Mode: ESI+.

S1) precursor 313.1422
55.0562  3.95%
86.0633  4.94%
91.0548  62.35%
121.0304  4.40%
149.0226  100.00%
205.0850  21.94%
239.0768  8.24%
[M+H]+ of C19H20O4; probably Benzyl butyl phthalate, CCCCOC(=O)c1ccccc1C(=O)OCc1ccccc1 or a near isomer. Class: Benzene and substituted derivatives. Observed at 206 s.
Candidates for C19H20O4 [M+H]+, with the chance of each: Benzyl butyl phthalate, CCCCOC(=O)c1ccccc1C(=O)OCc1ccccc1, p=45%; not listed, p=55%

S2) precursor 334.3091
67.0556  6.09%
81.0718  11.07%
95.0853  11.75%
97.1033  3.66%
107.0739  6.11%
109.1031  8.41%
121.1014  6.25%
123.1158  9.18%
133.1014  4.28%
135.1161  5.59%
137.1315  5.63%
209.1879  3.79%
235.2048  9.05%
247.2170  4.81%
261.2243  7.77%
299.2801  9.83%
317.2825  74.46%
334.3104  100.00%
Mass differences fit NH3 to 317.2825. Ion formula C22H40NO+; adduct and structure open. A better scan would help confirm this. Observed at 208 s.

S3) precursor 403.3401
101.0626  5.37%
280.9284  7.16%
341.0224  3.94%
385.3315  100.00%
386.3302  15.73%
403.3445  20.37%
Mass differences fit H2O to 385.3315. Likely formula C23H46O5 ([M+H]+, ion C23H47O5+). A better scan would help confirm this. Observed at 209 s.
Candidates for C23H46O5 [M+H]+, with the chance of each: [3-hydroxy-2,2-bis(hydroxymethyl)propyl] octadecanoate, CCCCCCCCCCCCCCCCCC(=O)OCC(CO)(CO)CO, p=17%; [2-hydroxy-3-(2-hydroxyethoxy)propyl] octadecanoate, CCCCCCCCCCCCCCCCCC(=O)OCC(O)COCCO, p=4%; CC(C)CCCCCCCCCCCCCCC(=O)OCC(CO)(CO)CO, p=4%; not listed, p=75%

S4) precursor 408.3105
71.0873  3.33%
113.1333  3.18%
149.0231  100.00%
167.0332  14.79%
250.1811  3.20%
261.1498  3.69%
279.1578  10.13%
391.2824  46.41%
Likely formula C24H38O4 ([M+NH4]+, ion C24H42NO4+). Class: Benzene and substituted derivatives. Observed at 204 s.
Candidates for C24H38O4 [M+NH4]+, with the chance of each: Bis(2-ethylhexyl) terephthalate, CCCCC(CC)COC(=O)c1ccc(C(=O)OCC(CC)CCCC)cc1, p=30%; bis(2-ethylhexyl) benzene-1,3-dicarboxylate, CCCCC(CC)COC(=O)c1cccc(C(=O)OCC(CC)CCCC)c1, p=9%; dioctyl benzene-1,4-dicarboxylate, CCCCCCCCOC(=O)c1ccc(C(=O)OCCCCCCCC)cc1, p=6%; bis(6-methylheptyl) benzene-1,3-dicarboxylate, CC(C)CCCCCOC(=O)c1cccc(C(=O)OCCCCCC(C)C)c1, p=4%; dioctyl benzene-1,3-dicarboxylate, CCCCCCCCOC(=O)c1cccc(C(=O)OCCCCCCCC)c1, p=4%; not listed, p=47%

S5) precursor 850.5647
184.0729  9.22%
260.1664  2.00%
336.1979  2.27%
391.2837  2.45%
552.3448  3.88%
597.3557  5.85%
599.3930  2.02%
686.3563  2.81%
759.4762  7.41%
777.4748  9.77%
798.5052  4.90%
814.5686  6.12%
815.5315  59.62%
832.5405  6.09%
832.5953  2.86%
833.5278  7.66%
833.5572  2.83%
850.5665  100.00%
Mass differences fit H2O + NH3 to 815.5315. Best ion formula, uncertain: C48H76N5O8+. Observed at 207 s.

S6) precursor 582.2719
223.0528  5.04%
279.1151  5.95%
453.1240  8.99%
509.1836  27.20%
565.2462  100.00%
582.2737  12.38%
Mass differences fit NH3 to 565.2462. Best ion formula, uncertain: C29H46NO7P2+. Observed at 209 s.

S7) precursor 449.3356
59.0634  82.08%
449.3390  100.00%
Ion formula C26H45N2O4+; adduct and structure open. Another ion of the same compound would help confirm this. Observed at 207 s.

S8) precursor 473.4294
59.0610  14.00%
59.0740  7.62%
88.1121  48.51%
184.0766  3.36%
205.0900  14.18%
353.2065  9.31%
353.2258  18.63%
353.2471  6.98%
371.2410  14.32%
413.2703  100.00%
Small ions: 88.1121 C5H14N+, 59.0610 C2H7N2+. Observed at 204 s.

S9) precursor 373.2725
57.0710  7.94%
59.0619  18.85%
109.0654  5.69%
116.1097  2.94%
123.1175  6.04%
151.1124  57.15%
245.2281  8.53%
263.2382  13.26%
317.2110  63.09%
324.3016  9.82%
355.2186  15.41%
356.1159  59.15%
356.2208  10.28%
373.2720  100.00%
Mass differences fit C4H8 to 317.2110. Best ion formula, uncertain: C24H37O3+. Observed at 203 s.

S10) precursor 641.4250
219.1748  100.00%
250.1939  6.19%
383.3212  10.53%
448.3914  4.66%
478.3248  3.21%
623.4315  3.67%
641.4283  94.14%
Best ion formula, uncertain: C32H63N2NaO7P+. Another ion of the same compound would help confirm this. Observed at 210 s.

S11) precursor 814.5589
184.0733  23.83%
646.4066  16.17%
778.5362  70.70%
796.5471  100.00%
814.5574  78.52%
Best ion formula, uncertain: C44H81NO10P+. Class: Glycerophospholipids. Observed at 204 s.

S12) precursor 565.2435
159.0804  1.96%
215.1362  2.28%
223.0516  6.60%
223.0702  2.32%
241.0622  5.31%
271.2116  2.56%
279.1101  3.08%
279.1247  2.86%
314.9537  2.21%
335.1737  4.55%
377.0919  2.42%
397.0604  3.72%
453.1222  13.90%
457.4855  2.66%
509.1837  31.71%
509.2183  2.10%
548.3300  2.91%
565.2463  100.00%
Mass differences fit C4H8 to 509.1837. Best ion formula, uncertain: C29H43O7P2+. Observed at 209 s.

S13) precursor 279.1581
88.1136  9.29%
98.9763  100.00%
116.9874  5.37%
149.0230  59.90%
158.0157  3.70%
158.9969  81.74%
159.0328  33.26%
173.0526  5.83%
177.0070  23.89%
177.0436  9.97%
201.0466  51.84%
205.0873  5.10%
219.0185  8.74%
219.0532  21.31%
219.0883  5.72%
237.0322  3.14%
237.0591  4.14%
Probably not a sample metabolite as such: calcium adduct ion, CaC10H27N2O4+. Observed at 208 s.

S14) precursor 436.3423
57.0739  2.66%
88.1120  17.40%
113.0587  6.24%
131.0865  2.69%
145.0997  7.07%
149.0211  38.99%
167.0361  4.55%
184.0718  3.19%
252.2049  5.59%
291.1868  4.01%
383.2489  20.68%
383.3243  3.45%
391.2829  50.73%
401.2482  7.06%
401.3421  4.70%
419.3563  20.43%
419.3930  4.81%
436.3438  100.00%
Best ion formula, uncertain: C26H46NO4+. Observed at 209 s.

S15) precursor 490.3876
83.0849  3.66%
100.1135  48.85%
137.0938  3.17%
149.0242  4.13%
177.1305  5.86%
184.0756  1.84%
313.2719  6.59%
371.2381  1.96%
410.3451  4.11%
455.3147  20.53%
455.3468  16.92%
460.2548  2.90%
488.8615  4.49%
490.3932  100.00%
Ion formula C30H52NO4+; adduct and structure open. A better scan would help confirm this. Observed at 209 s.

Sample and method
Sample metadata: run type: pooled QC; method: reversed phase LC-QTOF
Title: Metabolomics Workbench ST000758 - GNPS - Effects of caloric restriction in HCR/LCR rats
Tags: Metabolomics Workbench, ST000758, MS analysis
